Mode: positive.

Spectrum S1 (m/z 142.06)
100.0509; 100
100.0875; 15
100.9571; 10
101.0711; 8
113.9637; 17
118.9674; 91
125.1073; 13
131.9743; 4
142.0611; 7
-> Unknown. Elutes at 644 s.

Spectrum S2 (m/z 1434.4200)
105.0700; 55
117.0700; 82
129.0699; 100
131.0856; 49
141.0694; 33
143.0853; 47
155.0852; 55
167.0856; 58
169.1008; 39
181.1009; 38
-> Small ions: 169.1008 C13H13+, 155.0852 C12H11+, 143.0853 C11H11+, 141.0694 C11H9+, 131.0856 C10H11+, 129.0699 C10H9+, 117.0700 C9H9+, 105.0700 C8H9+. Elutes at 473 s.

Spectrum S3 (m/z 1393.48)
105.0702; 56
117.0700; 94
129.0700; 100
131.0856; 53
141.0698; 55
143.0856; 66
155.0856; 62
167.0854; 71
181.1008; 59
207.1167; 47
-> Small ions: 155.0856 C12H11+, 143.0856 C11H11+, 141.0698 C11H9+, 131.0856 C10H11+, 129.0700 C10H9+, 117.0700 C9H9+, 105.0702 C8H9+. Elutes at 456 s.

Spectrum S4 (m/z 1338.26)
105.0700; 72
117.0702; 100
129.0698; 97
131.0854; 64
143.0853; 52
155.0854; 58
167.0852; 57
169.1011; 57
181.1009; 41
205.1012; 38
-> Small ions: 169.1011 C13H13+, 155.0854 C12H11+, 143.0853 C11H11+, 131.0854 C10H11+, 129.0698 C10H9+, 117.0702 C9H9+, 105.0700 C8H9+. Elutes at 458 s.

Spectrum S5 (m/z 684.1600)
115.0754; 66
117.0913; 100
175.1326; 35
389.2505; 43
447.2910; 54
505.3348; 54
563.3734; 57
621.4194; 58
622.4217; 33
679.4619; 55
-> Small ions: 117.0913 C6H13O2+, 115.0754 C6H11O2+. Elutes at 527 s.

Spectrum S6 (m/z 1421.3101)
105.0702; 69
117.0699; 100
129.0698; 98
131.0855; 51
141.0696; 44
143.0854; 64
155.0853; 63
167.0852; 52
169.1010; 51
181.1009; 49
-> Small ions: 169.1010 C13H13+, 155.0853 C12H11+, 143.0854 C11H11+, 141.0696 C11H9+, 131.0855 C10H11+, 129.0698 C10H9+, 117.0699 C9H9+, 105.0702 C8H9+. Elutes at 459 s.

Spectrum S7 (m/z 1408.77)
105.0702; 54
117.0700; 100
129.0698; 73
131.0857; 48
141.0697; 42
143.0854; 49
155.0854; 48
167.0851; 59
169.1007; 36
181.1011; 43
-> Small ions: 169.1007 C13H13+, 155.0854 C12H11+, 143.0854 C11H11+, 141.0697 C11H9+, 131.0857 C10H11+, 129.0698 C10H9+, 117.0700 C9H9+, 105.0702 C8H9+. Elutes at 469 s.

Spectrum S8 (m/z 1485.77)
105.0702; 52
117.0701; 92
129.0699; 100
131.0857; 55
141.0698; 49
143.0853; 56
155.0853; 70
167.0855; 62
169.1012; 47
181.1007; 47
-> Small ions: 169.1012 C13H13+, 155.0853 C12H11+, 143.0853 C11H11+, 141.0698 C11H9+, 131.0857 C10H11+, 129.0699 C10H9+, 117.0701 C9H9+, 105.0702 C8H9+. Elutes at 462 s.

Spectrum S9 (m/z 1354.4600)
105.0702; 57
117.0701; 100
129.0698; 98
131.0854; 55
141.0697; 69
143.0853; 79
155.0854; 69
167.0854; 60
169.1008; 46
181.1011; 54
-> Small ions: 169.1008 C13H13+, 155.0854 C12H11+, 143.0853 C11H11+, 141.0697 C11H9+, 131.0854 C10H11+, 129.0698 C10H9+, 117.0701 C9H9+, 105.0702 C8H9+. Elutes at 462 s.

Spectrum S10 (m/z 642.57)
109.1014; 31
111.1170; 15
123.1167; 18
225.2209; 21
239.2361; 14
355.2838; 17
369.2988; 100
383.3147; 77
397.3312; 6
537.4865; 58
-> Small ions: 123.1167 C9H15+, 111.1170 C8H15+, 109.1014 C8H13+. Elutes at 597 s.

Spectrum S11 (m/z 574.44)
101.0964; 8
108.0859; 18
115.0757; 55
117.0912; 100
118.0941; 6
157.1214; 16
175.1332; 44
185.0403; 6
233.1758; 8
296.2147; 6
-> Small ions: 117.0912 C6H13O2+, 115.0757 C6H11O2+, 101.0964 C6H13O+. Elutes at 574 s.

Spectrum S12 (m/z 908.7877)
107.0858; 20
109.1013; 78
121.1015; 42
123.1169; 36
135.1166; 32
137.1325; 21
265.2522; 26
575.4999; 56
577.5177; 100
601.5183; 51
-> Small ions: 137.1325 C10H17+, 135.1166 C10H15+, 123.1169 C9H15+, 109.1013 C8H13+, 107.0858 C8H11+. Elutes at 603 s.

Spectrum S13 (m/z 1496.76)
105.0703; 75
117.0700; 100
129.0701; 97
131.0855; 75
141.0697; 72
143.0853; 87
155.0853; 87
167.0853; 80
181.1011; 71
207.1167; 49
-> Small ions: 155.0853 C12H11+, 143.0853 C11H11+, 141.0697 C11H9+, 131.0855 C10H11+, 129.0701 C10H9+, 117.0700 C9H9+, 105.0703 C8H9+. Elutes at 473 s.

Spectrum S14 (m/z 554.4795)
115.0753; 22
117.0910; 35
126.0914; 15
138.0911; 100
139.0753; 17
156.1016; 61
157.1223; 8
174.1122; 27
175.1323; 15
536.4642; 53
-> Small ions: 157.1223 C9H17O2+, 126.0914 C7H12NO+. Elutes at 481 s.

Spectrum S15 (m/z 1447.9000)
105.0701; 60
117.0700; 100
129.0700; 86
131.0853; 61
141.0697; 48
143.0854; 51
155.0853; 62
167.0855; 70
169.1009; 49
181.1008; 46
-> Small ions: 169.1009 C13H13+, 155.0853 C12H11+, 143.0854 C11H11+, 141.0697 C11H9+, 131.0853 C10H11+, 129.0700 C10H9+, 117.0700 C9H9+, 105.0701 C8H9+. Elutes at 461 s.

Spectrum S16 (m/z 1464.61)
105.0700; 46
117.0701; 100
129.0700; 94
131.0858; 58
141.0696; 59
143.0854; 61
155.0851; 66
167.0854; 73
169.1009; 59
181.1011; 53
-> Small ions: 169.1009 C13H13+, 155.0851 C12H11+, 143.0854 C11H11+, 141.0696 C11H9+, 131.0858 C10H11+, 129.0700 C10H9+, 117.0701 C9H9+, 105.0700 C8H9+. Elutes at 467 s.

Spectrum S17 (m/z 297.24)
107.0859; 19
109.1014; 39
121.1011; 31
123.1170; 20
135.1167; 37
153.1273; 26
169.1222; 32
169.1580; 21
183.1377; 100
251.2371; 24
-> Not annotated. Elutes at 465 s.

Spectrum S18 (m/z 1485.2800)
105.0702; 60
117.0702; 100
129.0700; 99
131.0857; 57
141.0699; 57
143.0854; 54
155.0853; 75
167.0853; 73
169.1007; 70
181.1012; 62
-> Small ions: 169.1007 C13H13+, 155.0853 C12H11+, 143.0854 C11H11+, 141.0699 C11H9+, 131.0857 C10H11+, 129.0700 C10H9+, 117.0702 C9H9+, 105.0702 C8H9+. Elutes at 468 s.

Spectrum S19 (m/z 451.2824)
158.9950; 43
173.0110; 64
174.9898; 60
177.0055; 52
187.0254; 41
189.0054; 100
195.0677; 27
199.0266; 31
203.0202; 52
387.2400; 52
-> Not annotated. Elutes at 476 s.

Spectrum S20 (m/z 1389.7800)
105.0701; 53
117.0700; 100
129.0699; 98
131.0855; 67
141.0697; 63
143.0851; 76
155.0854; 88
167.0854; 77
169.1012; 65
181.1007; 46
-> Small ions: 169.1012 C13H13+, 155.0854 C12H11+, 143.0851 C11H11+, 141.0697 C11H9+, 131.0855 C10H11+, 129.0699 C10H9+, 117.0700 C9H9+, 105.0701 C8H9+. Elutes at 459 s.

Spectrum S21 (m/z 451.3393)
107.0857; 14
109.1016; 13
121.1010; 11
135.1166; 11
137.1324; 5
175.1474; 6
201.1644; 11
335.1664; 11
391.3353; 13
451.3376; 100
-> Small ions: 137.1324 C10H17+, 135.1166 C10H15+, 109.1016 C8H13+, 107.0857 C8H11+. Elutes at 443 s.

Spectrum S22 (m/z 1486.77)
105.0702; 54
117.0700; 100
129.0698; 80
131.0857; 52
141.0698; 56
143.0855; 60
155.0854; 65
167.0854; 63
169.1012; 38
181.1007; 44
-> Small ions: 169.1012 C13H13+, 155.0854 C12H11+, 143.0855 C11H11+, 141.0698 C11H9+, 131.0857 C10H11+, 129.0698 C10H9+, 117.0700 C9H9+, 105.0702 C8H9+. Elutes at 467 s.

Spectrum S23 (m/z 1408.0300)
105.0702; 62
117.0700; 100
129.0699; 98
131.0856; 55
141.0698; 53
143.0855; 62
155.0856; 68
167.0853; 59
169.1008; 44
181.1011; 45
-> Small ions: 169.1008 C13H13+, 155.0856 C12H11+, 143.0855 C11H11+, 141.0698 C11H9+, 131.0856 C10H11+, 129.0699 C10H9+, 117.0700 C9H9+, 105.0702 C8H9+. Elutes at 468 s.

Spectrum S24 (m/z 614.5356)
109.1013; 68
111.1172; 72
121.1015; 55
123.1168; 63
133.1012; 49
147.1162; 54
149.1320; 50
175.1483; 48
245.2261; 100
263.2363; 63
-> Small ions: 149.1320 C11H17+, 147.1162 C11H15+, 133.1012 C10H13+, 123.1168 C9H15+, 111.1172 C8H15+, 109.1013 C8H13+. Elutes at 481 s.

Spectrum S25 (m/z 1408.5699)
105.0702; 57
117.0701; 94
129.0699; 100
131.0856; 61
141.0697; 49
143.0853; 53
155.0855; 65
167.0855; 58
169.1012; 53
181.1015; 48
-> Small ions: 169.1012 C13H13+, 155.0855 C12H11+, 143.0853 C11H11+, 141.0697 C11H9+, 131.0856 C10H11+, 129.0699 C10H9+, 117.0701 C9H9+, 105.0702 C8H9+. Elutes at 468 s.

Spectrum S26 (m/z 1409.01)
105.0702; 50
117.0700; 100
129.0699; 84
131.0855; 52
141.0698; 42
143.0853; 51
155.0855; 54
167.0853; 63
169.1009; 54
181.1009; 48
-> Small ions: 169.1009 C13H13+, 155.0855 C12H11+, 143.0853 C11H11+, 141.0698 C11H9+, 131.0855 C10H11+, 129.0699 C10H9+, 117.0700 C9H9+, 105.0702 C8H9+. Elutes at 469 s.

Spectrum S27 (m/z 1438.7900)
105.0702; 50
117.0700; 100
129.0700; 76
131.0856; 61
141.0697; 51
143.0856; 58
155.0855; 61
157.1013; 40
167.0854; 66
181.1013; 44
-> Small ions: 157.1013 C12H13+, 155.0855 C12H11+, 143.0856 C11H11+, 141.0697 C11H9+, 131.0856 C10H11+, 129.0700 C10H9+, 117.0700 C9H9+, 105.0702 C8H9+. Elutes at 467 s.

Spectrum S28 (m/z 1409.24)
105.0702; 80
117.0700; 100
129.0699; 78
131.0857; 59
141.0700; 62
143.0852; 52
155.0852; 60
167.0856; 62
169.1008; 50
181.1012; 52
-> Small ions: 169.1008 C13H13+, 155.0852 C12H11+, 143.0852 C11H11+, 141.0700 C11H9+, 131.0857 C10H11+, 129.0699 C10H9+, 117.0700 C9H9+, 105.0702 C8H9+. Elutes at 469 s.

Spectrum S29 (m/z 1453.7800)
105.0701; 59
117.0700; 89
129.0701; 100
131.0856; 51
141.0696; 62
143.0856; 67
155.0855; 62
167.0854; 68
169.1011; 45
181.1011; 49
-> Small ions: 169.1011 C13H13+, 155.0855 C12H11+, 143.0856 C11H11+, 141.0696 C11H9+, 131.0856 C10H11+, 129.0701 C10H9+, 117.0700 C9H9+, 105.0701 C8H9+. Elutes at 468 s.

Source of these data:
The study covers: Homo sapiens, Felis catus
Instrument: qExactive
This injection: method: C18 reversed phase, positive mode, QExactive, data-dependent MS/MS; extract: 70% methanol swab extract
Dataset: Fermentation Festival Samples GNPS
